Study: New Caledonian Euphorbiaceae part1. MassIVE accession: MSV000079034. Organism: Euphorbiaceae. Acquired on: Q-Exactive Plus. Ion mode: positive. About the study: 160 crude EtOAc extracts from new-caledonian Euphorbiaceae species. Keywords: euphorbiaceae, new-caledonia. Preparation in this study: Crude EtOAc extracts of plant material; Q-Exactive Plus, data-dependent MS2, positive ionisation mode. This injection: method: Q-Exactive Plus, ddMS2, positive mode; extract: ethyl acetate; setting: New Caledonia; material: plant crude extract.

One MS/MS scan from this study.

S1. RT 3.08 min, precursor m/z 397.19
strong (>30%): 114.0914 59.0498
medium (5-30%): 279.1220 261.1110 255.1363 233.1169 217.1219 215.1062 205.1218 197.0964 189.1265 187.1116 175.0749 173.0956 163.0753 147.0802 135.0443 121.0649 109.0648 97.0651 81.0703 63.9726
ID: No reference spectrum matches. Formula: undetermined. Small ions: 121.0649 C8H9O+, 114.0914 C6H12NO+, 109.0648 C7H9O+, 97.0651 C6H9O+, 81.0703 C6H9+, 59.0498 C3H7O+.
